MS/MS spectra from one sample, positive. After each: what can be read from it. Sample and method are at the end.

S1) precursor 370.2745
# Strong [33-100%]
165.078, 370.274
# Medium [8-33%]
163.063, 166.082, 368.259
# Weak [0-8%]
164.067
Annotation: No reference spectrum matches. Candidate ion formulas, none certain: C24H36NO2+ 0.70. If right, neutral C24H35NO2, [M+H]+. It comes off at 8.6 min.

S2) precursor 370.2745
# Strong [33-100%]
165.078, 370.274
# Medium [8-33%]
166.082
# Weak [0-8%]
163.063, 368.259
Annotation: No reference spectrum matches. Candidate ion formulas, none certain: C24H36NO2+ 0.73. If right, neutral C24H35NO2, [M+H]+. It comes off at 8.7 min.

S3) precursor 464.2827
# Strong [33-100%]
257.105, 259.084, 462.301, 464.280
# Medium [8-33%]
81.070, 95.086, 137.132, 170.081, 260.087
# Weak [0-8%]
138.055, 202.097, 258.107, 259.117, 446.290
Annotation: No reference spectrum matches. No confident formula. By mass alone: 95.086 C7H11+, 81.070 C6H9+. It comes off at 8.6 min.

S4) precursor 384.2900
# Strong [33-100%]
179.094, 384.290 [C25H38NO2+ (precursor)]
# Medium [8-33%]
180.098
# Weak [0-8%]
95.086 [C7H11+], 107.086, 121.101, 133.101, 134.097 [C9H12N+], 135.117, 137.133, 163.148, 181.073, 269.226, 382.274
Annotation: Ion formula probably C25H38NO2+. Estimated probability 0.64. It comes off at 8.7 min.

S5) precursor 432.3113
# Strong [33-100%]
95.085 [C7H11+], 137.132, 138.055 [C7H8NO2+], 152.037, 170.081 [C8H12NO3+], 220.133 [C13H18NO2+], 356.258 [C23H34NO2+ loss of C3H8O2], 414.299 [C26H40NO3+ loss of H2O], 432.310 [C26H42NO4+ (precursor)]
# Medium [8-33%]
81.070 [C6H9+], 140.070 [C7H10NO2+], 357.262, 414.266, 415.303
Annotation: Ion formula probably C26H42NO4+. Estimated probability 0.79. It comes off at 8.6 min.

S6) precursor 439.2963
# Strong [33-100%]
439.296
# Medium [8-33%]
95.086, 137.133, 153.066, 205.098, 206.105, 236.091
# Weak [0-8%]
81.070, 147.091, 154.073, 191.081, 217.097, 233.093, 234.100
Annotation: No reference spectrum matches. No confident formula. By mass alone: 95.086 C7H11+, 81.070 C6H9+. It comes off at 8.7 min.

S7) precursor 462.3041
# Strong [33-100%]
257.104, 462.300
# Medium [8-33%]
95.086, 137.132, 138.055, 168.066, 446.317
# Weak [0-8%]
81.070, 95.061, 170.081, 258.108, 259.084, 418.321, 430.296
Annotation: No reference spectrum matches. No confident formula. By mass alone: 95.086 C7H11+, 95.061 C5H7N2+, 81.070 C6H9+. It comes off at 8.7 min.

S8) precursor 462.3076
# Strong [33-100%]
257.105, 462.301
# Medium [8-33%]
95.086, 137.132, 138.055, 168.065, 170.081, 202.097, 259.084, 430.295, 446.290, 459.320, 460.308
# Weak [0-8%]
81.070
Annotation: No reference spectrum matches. No confident formula. By mass alone: 95.086 C7H11+, 81.070 C6H9+. It comes off at 8.6 min.

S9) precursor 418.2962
# Strong [33-100%]
95.086 [C7H11+], 119.086 [C9H11+], 133.101 [C10H13+], 137.132, 299.237 [C21H31O+], 400.285 [C25H38NO3+ loss of H2O], 418.296 [C25H40NO4+ (precursor)]
# Medium [8-33%]
81.070 [C6H9+], 107.086 [C8H11+], 109.101 [C8H13+], 121.101 [C9H13+], 138.055 [C7H8NO2+], 401.274, 416.279
Annotation: Likely formula C25H39NO4 ([M+H]+, ion C25H40NO4+). Estimated probability 0.77. It comes off at 8.7 min.

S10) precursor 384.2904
# Strong [33-100%]
179.094, 384.290 [C25H38NO2+ (precursor)]
# Medium [8-33%]
180.097
# Weak [0-8%]
81.070, 88.076 [C4H10NO+], 95.086 [C7H11+], 121.102, 134.097 [C9H12N+], 137.132, 163.148, 179.058, 269.226 [C20H29+], 298.254, 382.274
Annotation: Ion formula probably C25H38NO2+. Estimated probability 0.64. It comes off at 8.6 min.

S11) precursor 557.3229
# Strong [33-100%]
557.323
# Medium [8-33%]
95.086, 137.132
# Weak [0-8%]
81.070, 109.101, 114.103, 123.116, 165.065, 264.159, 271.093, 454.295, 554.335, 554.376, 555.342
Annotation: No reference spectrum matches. No confident formula. By mass alone: 123.116 C9H15+, 109.101 C8H13+, 95.086 C7H11+, 81.070 C6H9+. It comes off at 8.7 min.

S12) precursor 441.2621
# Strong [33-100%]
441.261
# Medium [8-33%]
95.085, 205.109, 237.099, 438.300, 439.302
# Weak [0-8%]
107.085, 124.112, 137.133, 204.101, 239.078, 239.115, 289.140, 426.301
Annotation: Composition C25H38NaO5+; not identified further. Another ion of the same compound would help confirm this. It comes off at 8.6 min.

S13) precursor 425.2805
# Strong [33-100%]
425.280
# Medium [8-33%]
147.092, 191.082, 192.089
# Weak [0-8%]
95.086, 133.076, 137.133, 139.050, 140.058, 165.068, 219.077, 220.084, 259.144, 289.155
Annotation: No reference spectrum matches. Candidate ion formulas, none certain: C26H37N2O3+ 0.59. If right, neutral C26H36N2O3, [M+H]+. Under C26H37N2O3+: assigned ions: 289.155 C16H21N2O3+, 259.144 C15H19N2O2+, 219.077 C11H11N2O3+, 191.082 C10H11N2O2+, 147.092 C9H11N2+, 139.050 C6H7N2O2+, 133.076 C8H9N2+, 95.086 C7H11+. It comes off at 8.7 min.

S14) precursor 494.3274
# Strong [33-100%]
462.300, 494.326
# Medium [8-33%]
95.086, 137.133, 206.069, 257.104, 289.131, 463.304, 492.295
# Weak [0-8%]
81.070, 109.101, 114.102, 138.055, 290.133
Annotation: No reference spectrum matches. No confident formula. Losses from the precursor: CH4O to 462.300. By mass alone: 109.101 C8H13+, 95.086 C7H11+, 81.070 C6H9+. It comes off at 8.6 min.

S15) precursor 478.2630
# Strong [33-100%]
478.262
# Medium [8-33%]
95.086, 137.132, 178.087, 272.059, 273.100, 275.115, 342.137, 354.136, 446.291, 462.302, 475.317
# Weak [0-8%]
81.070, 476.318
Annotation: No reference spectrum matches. Candidate ion formulas, none certain: C26H40NO5S+ 0.16. By mass alone: 95.086 C7H11+, 81.070 C6H9+. It comes off at 8.6 min.

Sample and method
Species: Dictyonella (sponge)
Material: frozen sponge tissue
Extract: dichloromethane-methanol (1:1)
Method: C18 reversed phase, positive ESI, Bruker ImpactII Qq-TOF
Setting: Solomon Islands
Study: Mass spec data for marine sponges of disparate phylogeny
Tags: Marine sponge, Natural products
MassIVE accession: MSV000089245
